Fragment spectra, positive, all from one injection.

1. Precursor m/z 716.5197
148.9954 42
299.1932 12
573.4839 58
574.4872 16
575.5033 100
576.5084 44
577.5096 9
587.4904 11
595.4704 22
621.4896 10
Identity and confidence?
The ion is C39H75NO8P+. A better scan would help confirm this. Retention time: 553 s.

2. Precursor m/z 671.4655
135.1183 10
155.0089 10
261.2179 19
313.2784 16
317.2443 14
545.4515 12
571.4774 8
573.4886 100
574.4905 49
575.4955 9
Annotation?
The ion is C37H68O8P+. Retention time: 497 s.

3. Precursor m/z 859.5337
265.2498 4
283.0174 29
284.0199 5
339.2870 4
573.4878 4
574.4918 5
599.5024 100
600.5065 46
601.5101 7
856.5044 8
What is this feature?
Tentatively the lipid PI 36:4 (C45H79O13P, [M+H]+). Estimated probability 0.58. Retention time: 502 s.

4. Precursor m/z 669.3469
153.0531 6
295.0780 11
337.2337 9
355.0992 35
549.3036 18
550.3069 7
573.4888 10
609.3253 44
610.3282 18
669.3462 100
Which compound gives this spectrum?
[M+Na]+ of C32H54O13; a weak lead is CCCCCCCCCCCCCC(CC(=O)OCC(OC(C)=O)C(OC(C)=O)C(O)C(COC(C)=O)OC(C)=O)OC(C)=O or something close to it. Estimated probability 0.52. Retention time: 539 s.
Assigned peaks: 153.0531 C8H9O3+ | 609.3253 C32H49O11+ loss of H5NaO2
Possible structures for C32H54O13 [M+Na]+ (probability): CCCCCCCCCCCCCC(CC(=O)OCC(OC(C)=O)C(OC(C)=O)C(O)C(COC(C)=O)OC(C)=O)OC(C)=O 0.16 | CCCCCCCCCCCCCC(CC(=O)OCC(OC(C)=O)C(O)C(OC(C)=O)C(COC(C)=O)OC(C)=O)OC(C)=O 0.14 | something else 0.70

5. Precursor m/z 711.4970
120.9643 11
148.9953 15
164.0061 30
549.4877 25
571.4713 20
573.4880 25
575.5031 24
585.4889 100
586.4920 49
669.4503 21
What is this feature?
Tentative composition C40H72O8P+. A better scan would help confirm this. Retention time: 553 s.

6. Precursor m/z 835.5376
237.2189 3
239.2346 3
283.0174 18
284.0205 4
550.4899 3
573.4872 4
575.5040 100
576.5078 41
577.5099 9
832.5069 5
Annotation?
Tentatively the lipid PI 34:2 (C43H79O13P, [M+H]+). Estimated probability 0.62. Retention time: 546 s.
Assigned peaks: 573.4872 C37H65O4+ | 575.5040 C34H72O4P+

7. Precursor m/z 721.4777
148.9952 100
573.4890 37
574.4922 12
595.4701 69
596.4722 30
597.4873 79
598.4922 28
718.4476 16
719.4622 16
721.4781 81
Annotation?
Likely CCC=CCC=CCC=CCCCCCCCC(=O)OC(COC(=O)CCCCCCCCCCCCCCC)COP(=O)(O)OCC or a close isomer (C39H71O8P, [M+Na]+). Retention time: 554 s.

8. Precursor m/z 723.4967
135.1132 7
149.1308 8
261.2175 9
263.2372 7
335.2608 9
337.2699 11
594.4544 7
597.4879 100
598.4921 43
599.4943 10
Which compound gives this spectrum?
Likely formula C41H71O8P ([M+H]+, ion C41H72O8P+). Retention time: 453 s.

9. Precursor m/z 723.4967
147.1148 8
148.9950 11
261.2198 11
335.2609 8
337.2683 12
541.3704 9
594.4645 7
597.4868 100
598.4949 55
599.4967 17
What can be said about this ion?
No confident formula. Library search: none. Retention time: 455 s.

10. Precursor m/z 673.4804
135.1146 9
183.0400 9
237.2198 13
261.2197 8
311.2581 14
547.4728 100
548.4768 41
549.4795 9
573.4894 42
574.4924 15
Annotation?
The ion is C37H70O8P+. Class: Glycerophospholipids. Estimated probability 0.93. Retention time: 543 s.
Assigned peaks: 135.1146 C10H15+ | 237.2198 C16H29O+ | 261.2197 C18H29O+ | 311.2581 C19H35O3+ | 573.4894 C34H70O4P+ loss of C3O4

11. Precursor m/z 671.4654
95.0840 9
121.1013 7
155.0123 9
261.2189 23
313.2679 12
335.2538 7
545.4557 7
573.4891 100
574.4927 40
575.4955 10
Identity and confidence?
The ion is C37H68O8P+. Retention time: 522 s.

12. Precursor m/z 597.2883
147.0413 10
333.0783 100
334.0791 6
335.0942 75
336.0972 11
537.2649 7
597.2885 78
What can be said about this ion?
Tentative composition C34H42N2NaO6+. Another ion of the same compound would help confirm this. Estimated probability 0.63. Retention time: 320 s.
Assigned peaks: 333.0783 C17H14N2NaO4+ | 335.0942 C17H16N2NaO4+ | 537.2649 C32H38N2NaO4+ loss of C2H4O2 | 597.2885 precursor

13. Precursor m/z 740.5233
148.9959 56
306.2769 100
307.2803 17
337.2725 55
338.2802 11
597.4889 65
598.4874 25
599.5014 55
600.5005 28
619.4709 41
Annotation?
Tentative composition C41H75NO8P+. Class: Glycerophospholipids. Estimated probability 0.80. Retention time: 512 s.
Assigned peaks: 306.2769 C20H36NO+ | 598.4874 C35H69NO4P+ | 599.5014 C39H67O4+ | 600.5005 C35H71NO4P+

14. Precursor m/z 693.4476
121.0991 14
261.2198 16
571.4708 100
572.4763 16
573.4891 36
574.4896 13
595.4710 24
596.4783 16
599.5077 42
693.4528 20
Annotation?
The ion is C37H67NaO8P+. Another ion of the same compound would help confirm this. Retention time: 524 s.

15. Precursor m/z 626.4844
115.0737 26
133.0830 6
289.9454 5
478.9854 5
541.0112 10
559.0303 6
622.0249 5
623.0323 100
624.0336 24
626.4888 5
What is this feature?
Tentative composition C32H68NO10+. A better scan would help confirm this. Some main peaks are unassigned, so the spectrum may be mixed. Retention time: 522 s.

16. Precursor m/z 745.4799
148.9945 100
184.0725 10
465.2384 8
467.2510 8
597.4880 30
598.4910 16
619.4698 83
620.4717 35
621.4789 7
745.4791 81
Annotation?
Likely formula C41H71O8P ([M+Na]+, ion C41H71NaO8P+). Retention time: 523 s.

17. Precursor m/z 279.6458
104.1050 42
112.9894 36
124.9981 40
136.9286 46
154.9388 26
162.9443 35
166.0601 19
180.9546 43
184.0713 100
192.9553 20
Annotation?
Likely inorganic or metal-containing ion. A better scan would help confirm this. Estimated probability 0.77. Retention time: 410 s.

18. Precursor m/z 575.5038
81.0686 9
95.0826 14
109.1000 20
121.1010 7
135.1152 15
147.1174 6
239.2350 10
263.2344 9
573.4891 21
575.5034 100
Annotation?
Tentative composition C37H67O4+. Estimated probability 0.56. Retention time: 548 s.
Assigned peaks: 81.0686 C6H9+ | 95.0826 C7H11+ | 109.1000 C8H13+ | 121.1010 C9H13+ | 135.1152 C10H15+ | 239.2350 C16H31O+ | 263.2344 C18H31O+ | 575.5034 precursor

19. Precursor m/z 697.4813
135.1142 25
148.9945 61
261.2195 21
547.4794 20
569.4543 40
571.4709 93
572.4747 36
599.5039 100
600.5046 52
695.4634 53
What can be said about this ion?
Tentative composition C39H70O8P+. Estimated probability 0.86. Retention time: 540 s.
Assigned peaks: 135.1142 C10H15+ | 261.2195 C18H29O+ | 571.4709 C37H63O4+

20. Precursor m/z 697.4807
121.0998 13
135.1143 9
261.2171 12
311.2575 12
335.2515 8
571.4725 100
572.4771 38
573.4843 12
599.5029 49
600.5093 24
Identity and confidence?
The ion is C39H70O8P+. Class: Glycerophospholipids. Estimated probability 0.98. Retention time: 525 s.
Assigned peaks: 121.0998 C9H13+ | 135.1143 C10H15+ | 261.2171 C18H29O+ | 311.2575 C19H35O3+ | 335.2515 C21H35O3+ | 573.4843 C37H65O4+ | 599.5029 C39H67O4+ loss of H3PO4

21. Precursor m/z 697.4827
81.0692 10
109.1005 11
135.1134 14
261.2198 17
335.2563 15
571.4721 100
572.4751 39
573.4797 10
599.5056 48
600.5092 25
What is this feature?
The ion is C39H70O8P+. Retention time: 494 s.

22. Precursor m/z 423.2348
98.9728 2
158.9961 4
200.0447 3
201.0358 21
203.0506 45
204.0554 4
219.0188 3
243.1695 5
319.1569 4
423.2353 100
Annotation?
Likely formula C21H36O7 ([M+Na]+, ion C21H36NaO7+). Estimated probability 0.88. Retention time: 294 s.
Assigned peaks: 243.1695 C15H24NaO+ | 423.2353 precursor

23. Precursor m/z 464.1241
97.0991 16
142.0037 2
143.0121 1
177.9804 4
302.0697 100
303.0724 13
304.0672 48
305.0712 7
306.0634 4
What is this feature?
Precursor loses C6H10O5 to 302.0697. Low-mass fragments fit 97.0991 C7H13+. No confident formula. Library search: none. Retention time: 310 s.

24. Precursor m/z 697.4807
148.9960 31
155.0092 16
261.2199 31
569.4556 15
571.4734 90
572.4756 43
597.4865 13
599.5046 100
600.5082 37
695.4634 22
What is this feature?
Tentative composition C39H70O8P+. Retention time: 538 s.

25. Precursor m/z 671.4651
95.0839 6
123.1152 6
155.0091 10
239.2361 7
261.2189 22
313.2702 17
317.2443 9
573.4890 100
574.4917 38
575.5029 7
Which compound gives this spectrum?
The ion is C37H68O8P+. Retention time: 527 s.

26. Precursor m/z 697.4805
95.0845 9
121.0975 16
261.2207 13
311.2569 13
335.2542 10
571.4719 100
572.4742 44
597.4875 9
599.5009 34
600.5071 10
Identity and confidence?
[M+H]+ of C39H69O8P; a weak lead is CCC=CCC=CCC=CCCCCCCCC(=O)OC(COC(=O)CCCCCCCC=CCCCCCC)COP(=O)(O)OCC or something close to it. Class: Glycerophospholipids. Estimated probability 0.52. Retention time: 453 s.
Assigned peaks: 95.0845 C7H11+ | 261.2207 C18H29O+ | 311.2569 C19H35O3+ | 335.2542 C21H35O3+ | 599.5009 C39H67O4+ loss of H3PO4
Possible structures for C39H69O8P [M+H]+ (probability): CCC=CCC=CCC=CCCCCCCCC(=O)OC(COC(=O)CCCCCCCC=CCCCCCC)COP(=O)(O)OCC 0.32 | CCC=CCC=CCC=CCCCCCCCC(=O)OCC(COP(=O)(O)OCC)OC(=O)CCCCCCCC=CCCCCCC (in silico) 0.05 | something else 0.63

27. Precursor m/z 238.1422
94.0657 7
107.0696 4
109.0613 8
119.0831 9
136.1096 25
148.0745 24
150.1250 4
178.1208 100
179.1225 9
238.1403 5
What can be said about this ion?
Likely formula C13H19NO3 ([M+H]+, ion C13H20NO3+). Estimated probability 0.85. Retention time: 326 s.
Assigned peaks: 94.0657 C6H8N+ | 119.0831 C9H11+ | 136.1096 C9H14N+ | 148.0745 C9H10NO+ loss of C4H10O2 | 178.1208 C11H16NO+ loss of C2H4O2 | 238.1403 precursor

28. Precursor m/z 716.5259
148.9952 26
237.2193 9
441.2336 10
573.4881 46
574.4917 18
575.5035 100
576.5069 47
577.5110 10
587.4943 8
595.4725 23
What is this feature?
The ion is C39H75NO8P+. A better scan would help confirm this. Retention time: 555 s.

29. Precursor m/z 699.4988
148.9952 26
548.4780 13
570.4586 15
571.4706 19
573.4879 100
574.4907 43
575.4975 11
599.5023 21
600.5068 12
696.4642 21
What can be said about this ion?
Tentative composition C39H72O8P+. Retention time: 552 s.

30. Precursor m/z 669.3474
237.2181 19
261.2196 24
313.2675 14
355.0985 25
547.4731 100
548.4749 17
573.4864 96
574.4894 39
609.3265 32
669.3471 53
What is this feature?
Precursor loses C2H4O2 to 609.3265. No confident formula. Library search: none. Retention time: 541 s.

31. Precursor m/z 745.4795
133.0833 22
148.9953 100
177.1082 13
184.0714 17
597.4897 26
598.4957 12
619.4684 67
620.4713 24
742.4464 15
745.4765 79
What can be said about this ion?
Likely formula C41H71O8P ([M+Na]+, ion C41H71NaO8P+). Class: Glycerophospholipids. Estimated probability 0.90. Retention time: 482 s.
Assigned peaks: 148.9953 C2H7NaO4P+ | 177.1082 C8H17O4+ | 745.4765 precursor
Possible structures for C41H71O8P [M+Na]+ (probability): CCC=CCC=CCC=CCCCCCCCC(=O)OC(COC(=O)CCCCCCCC=CCC=CCCCCC)COP(=O)(O)OCC 0.30 | something else 0.70

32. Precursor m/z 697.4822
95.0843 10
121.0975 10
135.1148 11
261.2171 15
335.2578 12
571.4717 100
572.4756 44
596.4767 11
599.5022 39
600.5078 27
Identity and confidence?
[M+H]+ of C39H69O8P; a weak lead is CCC=CCC=CCC=CCCCCCCCC(=O)OC(COC(=O)CCCCCCCC=CCCCCCC)COP(=O)(O)OCC or something close to it. Class: Glycerophospholipids. Estimated probability 0.52. Retention time: 495 s.
Assigned peaks: 95.0843 C7H11+ | 135.1148 C10H15+ | 261.2171 C18H29O+ | 335.2578 C21H35O3+ | 599.5022 C39H67O4+ loss of H3PO4
Possible structures for C39H69O8P [M+H]+ (probability): CCC=CCC=CCC=CCCCCCCCC(=O)OC(COC(=O)CCCCCCCC=CCCCCCC)COP(=O)(O)OCC 0.17 | CCC=CCC=CCC=CCCCCCCCCCC(=O)OC(COC(=O)CCCCCCCC=CCCCC)COP(=O)(O)OCC 0.06 | CCC=CCC=CCC=CCCCCCCCC(=O)OCC(COP(=O)(O)OCC)OC(=O)CCCCCCCC=CCCCCCC (in silico) 0.04 | something else 0.73

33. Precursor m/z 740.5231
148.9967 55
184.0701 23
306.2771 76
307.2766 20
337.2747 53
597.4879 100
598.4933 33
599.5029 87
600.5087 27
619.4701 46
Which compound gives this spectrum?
Tentative composition C41H75NO8P+. Retention time: 508 s.

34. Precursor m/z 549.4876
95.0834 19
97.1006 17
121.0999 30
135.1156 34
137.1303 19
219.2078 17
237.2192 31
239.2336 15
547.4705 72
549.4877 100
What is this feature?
Tentative composition C35H65O4+. Estimated probability 0.56. Retention time: 544 s.
Assigned peaks: 95.0834 C7H11+ | 97.1006 C7H13+ | 121.0999 C9H13+ | 135.1156 C10H15+ | 137.1303 C10H17+ | 219.2078 C16H27+ | 237.2192 C16H29O+ | 239.2336 C16H31O+ | 549.4877 precursor

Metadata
Source given for the study: food metagenome
MS platform: maXis
Preparation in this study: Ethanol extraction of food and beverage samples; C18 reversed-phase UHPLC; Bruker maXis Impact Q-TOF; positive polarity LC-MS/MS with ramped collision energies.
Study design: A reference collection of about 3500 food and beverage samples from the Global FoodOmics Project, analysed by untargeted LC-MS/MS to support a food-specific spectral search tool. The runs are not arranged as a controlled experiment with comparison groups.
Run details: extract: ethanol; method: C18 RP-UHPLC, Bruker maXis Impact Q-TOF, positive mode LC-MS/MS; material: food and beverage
Data set: Global Foodomics dataset 3500
Accession: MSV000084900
